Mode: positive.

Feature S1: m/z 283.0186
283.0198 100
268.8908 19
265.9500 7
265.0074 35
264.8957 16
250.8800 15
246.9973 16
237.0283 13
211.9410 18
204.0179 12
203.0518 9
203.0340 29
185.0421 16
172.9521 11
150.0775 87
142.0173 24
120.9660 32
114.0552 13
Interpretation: C6H13NaO9P+; most likely C6H13O9P as [M+Na]+. No structure assigned. Much of the strong signal is not assigned to this ion. It comes off at 19 s.

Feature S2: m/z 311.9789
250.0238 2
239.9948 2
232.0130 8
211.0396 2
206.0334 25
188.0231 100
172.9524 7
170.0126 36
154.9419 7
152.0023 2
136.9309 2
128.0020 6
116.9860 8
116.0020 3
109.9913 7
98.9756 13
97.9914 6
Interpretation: Likely metal adduct ion. It comes off at 20 s.

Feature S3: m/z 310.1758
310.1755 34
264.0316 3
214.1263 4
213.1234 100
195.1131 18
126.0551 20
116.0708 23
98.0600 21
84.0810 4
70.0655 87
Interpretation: [M+H]+ of C15H23N3O4; probably Pro-Pro-Pro, O=C(O)C1CCCN1C(=O)C1CCCN1C(=O)C1CCCN1 or a near isomer. Class: Polypeptides. It comes off at 24 s.
Annotated peaks: 70.0655: C4H8N+; 98.0600: C5H8NO+; 116.0708: C5H10NO2+; 126.0551: C6H8NO2+; 195.1131: C10H15N2O2+; 213.1234: C10H17N2O3+; 310.1755: precursor
Chance of each structure for C15H23N3O4 [M+H]+: Pro-Pro-Pro, O=C(O)C1CCCN1C(=O)C1CCCN1C(=O)C1CCCN1 0.79; not listed 0.21

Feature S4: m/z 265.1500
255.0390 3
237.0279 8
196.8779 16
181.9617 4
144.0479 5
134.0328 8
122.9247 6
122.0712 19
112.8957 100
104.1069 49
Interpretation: By mass alone: 122.0712 C6H8N3+, 104.1069 C5H14NO+. It comes off at 14 s.

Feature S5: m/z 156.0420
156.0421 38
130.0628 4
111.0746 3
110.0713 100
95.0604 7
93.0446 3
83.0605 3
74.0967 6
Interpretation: Likely inorganic or metal-containing ion. A better scan would help confirm this. It comes off at 15 s.

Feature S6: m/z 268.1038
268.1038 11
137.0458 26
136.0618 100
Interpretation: C10H14N5O4+; most likely C10H13N5O4 as [M+H]+. No structure assigned. It comes off at 21 s.
Annotated peaks: 136.0618: C5H6N5+; 137.0458: C5H5N4O+; 268.1038: precursor
Chance of each structure for C10H13N5O4 [M+H]+: Adenosine, Nc1ncnc2c1ncn2C1OC(CO)C(O)C1O 0.32; 2-(hydroxymethyl)-5-(2-imino-1H-purin-9-yl)oxolane-3,4-diol, N=c1nc2c(c[nH]1)ncn2C1OC(CO)C(O)C1O 0.05; Nc1nncc2c1ncn2C1OC(CO)C(O)C1O 0.05; not listed 0.58

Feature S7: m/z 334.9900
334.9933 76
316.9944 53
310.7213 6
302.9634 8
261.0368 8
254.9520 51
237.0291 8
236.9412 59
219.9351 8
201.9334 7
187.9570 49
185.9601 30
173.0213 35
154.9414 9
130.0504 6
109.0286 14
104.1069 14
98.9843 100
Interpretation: Likely inorganic or metal-containing ion. It comes off at 17 s.

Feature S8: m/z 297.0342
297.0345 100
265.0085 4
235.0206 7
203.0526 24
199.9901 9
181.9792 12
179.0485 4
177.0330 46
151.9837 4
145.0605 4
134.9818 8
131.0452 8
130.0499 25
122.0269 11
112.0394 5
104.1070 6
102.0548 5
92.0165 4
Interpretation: Best ion formula, uncertain: C7H15NaO9P+. Another ion of the same compound would help confirm this. It comes off at 18 s.

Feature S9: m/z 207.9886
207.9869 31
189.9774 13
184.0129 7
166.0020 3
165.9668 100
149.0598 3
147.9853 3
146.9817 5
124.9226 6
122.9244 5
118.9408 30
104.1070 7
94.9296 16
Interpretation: Likely inorganic or metal-containing ion. It comes off at 15 s.

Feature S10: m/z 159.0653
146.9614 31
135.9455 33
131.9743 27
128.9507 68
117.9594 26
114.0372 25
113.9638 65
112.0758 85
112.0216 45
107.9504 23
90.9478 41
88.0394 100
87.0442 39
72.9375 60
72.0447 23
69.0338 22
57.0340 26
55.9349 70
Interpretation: By mass alone: 88.0394 C3H6NO2+, 87.0442 C4H7O2+, 69.0338 C4H5O+, 57.0340 C3H5O+. It comes off at 25 s.

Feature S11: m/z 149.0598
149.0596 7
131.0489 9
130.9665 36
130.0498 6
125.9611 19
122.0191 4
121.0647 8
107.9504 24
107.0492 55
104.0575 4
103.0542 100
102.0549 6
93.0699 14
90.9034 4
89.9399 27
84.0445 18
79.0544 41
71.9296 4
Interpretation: C9H9O2+; most likely C9H8O2 as [M+H]+. No structure assigned. It comes off at 29 s.
Annotated peaks: 79.0544: C6H7+; 93.0699: C7H9+; 103.0542: C8H7+; 107.0492: C7H7O+; 121.0647: C8H9O+; 131.0489: C9H7O+; 149.0596: precursor

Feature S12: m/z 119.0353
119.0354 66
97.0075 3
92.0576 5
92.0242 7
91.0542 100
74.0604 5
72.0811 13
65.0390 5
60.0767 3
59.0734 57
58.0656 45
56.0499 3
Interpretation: Ion formula C5H3N4+; adduct and structure open. Another ion of the same compound would help confirm this. It comes off at 20 s.

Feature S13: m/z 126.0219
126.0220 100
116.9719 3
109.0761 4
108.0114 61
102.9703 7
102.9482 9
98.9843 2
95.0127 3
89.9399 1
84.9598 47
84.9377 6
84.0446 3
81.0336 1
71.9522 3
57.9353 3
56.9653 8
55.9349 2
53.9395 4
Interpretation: Best structure, with high confidence: Taurine, NCCS(=O)(=O)O (C2H7NO3S, [M+H]+). It comes off at 22 s.

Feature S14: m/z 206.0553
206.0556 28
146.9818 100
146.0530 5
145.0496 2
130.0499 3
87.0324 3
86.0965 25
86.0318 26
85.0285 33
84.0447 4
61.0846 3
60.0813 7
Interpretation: Tentatively Phosphocholine, C[N+](C)(C)CCOP(=O)([O-])O (C5H14NO4P, [M+Na]+). It comes off at 17 s.
Annotated peaks: 60.0813: C3H10N+; 86.0965: C5H12N+; 146.9818: C2H5NaO4P+; 206.0556: precursor
Chance of each structure for C5H14NO4P [M+Na]+: Phosphocholine, C[N+](C)(C)CCOP(=O)([O-])O 0.67; not listed 0.33

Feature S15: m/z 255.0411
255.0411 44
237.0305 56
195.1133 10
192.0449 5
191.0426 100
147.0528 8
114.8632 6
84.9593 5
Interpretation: Best ion formula, uncertain: C8H12N2NaO4S+. It comes off at 28 s.
Annotated peaks: 147.0528: C6H8N2NaO+; 191.0426: C7H8N2NaO3+; 237.0305: C8H10N2NaO3S+; 255.0411: precursor

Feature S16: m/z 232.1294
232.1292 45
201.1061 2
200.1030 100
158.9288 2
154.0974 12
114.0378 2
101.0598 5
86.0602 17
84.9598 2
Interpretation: C9H18N3O4+; most likely C9H17N3O4 as [M+H]+. No structure assigned. Class: Carboxylic acids and derivatives. A better scan would help confirm this. It comes off at 27 s.
Annotated peaks: 86.0602: C4H8NO+; 101.0598: C5H9O2+; 154.0974: C7H12N3O+; 200.1030: C8H14N3O3+; 232.1292: precursor

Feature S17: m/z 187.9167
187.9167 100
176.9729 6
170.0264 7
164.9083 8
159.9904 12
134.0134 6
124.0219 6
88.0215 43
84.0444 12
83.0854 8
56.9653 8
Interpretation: Likely inorganic or metal-containing ion. A better scan would help confirm this. It comes off at 26 s.

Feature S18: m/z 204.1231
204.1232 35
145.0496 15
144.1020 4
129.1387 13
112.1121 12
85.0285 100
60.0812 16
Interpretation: [M]+ of C9H18NO4; a weak lead is Acetylcarnitine, CC(=O)OC(CC(=O)O)C[N+](C)(C)C or something close to it. It comes off at 18 s.
Annotated peaks: 60.0812: C3H10N+; 85.0285: C4H5O2+; 112.1121: C7H14N+; 145.0496: C6H9O4+; 204.1232: precursor
Chance of each structure for C9H18NO4 [M+H]+: Acetylcarnitine, CC(=O)OC(CC(=O)O)C[N+](C)(C)C 0.30; not listed 0.70

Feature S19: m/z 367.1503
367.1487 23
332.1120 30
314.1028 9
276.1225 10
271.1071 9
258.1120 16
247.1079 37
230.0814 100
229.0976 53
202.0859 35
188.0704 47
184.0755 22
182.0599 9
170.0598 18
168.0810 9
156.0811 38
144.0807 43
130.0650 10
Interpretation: [M+H]+ of C17H22N2O7; probably 1-beta-D-Glucopyranosyl-L-tryptophan, NC(Cc1cn(C2OC(CO)C(O)C(O)C2O)c2ccccc12)C(=O)O or a near isomer. It comes off at 27 s.
Annotated peaks: 130.0650: C9H8N+; 144.0807: C10H10N+; 156.0811: C11H10N+; 168.0810: C12H10N+; 170.0598: C11H8NO+; 182.0599: C12H8NO+; 184.0755: C12H10NO+; 188.0704: C11H10NO2+; 202.0859: C12H12NO2+; 229.0976: C13H13N2O2+; 230.0814: C13H12NO3+; 247.1079: C13H15N2O3+; 258.1120: C15H16NO3+; 271.1071: C15H15N2O3+; 276.1225: C15H18NO4+; 314.1028: C17H16NO5+; 332.1120: C17H18NO6+; 367.1487: precursor
Chance of each structure for C17H22N2O7 [M+H]+: Tryptophan 2-C-mannoside, NC(Cc1c(C2OC(CO)C(O)C(O)C2O)[nH]c2ccccc12)C(=O)O 0.30; O=C(O)C1Cc2c([nH]c3ccccc23)C(C(O)C(O)C(O)C(O)CO)N1 0.12; 1-beta-D-Glucopyranosyl-L-tryptophan, NC(Cc1cn(C2OC(CO)C(O)C(O)C2O)c2ccccc12)C(=O)O 0.10; not listed 0.48

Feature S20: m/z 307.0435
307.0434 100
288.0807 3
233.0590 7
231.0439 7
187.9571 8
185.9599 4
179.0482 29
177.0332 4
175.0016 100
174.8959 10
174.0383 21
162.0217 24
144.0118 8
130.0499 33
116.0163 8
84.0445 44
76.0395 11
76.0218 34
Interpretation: Losses from the precursor: C5H8O4 to 175.0016. By mass alone: 130.0499 C5H8NO3+, 84.0445 C4H6NO+, 76.0395 C2H6NO2+. It comes off at 17 s.

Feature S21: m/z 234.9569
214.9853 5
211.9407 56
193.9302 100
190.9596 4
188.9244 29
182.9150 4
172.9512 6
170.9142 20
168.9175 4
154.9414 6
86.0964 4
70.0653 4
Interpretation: Likely inorganic or metal-containing ion. It comes off at 28 s.

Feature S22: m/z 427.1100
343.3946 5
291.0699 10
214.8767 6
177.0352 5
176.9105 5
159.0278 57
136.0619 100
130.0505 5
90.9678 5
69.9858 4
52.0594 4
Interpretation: By mass alone: 136.0619 C5H6N5+, 130.0505 C5H8NO3+. It comes off at 26 s.

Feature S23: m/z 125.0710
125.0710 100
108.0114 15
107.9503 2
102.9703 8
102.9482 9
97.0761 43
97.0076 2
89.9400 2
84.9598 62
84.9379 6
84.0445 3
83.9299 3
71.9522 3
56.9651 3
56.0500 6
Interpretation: C6H9N2O+; most likely C6H8N2O as [M+H]+. No structure assigned. It comes off at 27 s.

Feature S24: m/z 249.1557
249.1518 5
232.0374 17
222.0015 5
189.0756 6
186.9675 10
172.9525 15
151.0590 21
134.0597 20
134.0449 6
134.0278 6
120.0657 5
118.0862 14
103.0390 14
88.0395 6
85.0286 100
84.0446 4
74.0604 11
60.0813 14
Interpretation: Best ion formula, uncertain: C9H21N4O4+. Another ion of the same compound would help confirm this. It comes off at 19 s.
Annotated peaks: 60.0813: C3H10N+; 74.0604: C3H8NO+; 84.0446: C4H6NO+; 85.0286: C4H5O2+; 88.0395: C3H6NO2+; 103.0390: C4H7O3+; 118.0862: C5H12NO2+; 120.0657: C4H10NO3+; 134.0449: C4H8NO4+; 134.0597: C8H8NO+

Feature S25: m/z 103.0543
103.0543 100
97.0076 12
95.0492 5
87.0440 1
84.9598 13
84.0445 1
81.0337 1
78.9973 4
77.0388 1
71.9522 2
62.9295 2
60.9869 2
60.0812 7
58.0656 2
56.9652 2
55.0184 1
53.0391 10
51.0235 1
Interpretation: Ion formula C8H7+; adduct and structure open. A better scan would help confirm this. It comes off at 29 s.

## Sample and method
Source: Mus musculus
Acquired on: Q Exactive
Preparation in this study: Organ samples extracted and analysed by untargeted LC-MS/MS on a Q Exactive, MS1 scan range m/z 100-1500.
Sex: female
Material: brain
Project: ABX 3D Mouse Plates 22-28
Keywords: 3DMouse
MassIVE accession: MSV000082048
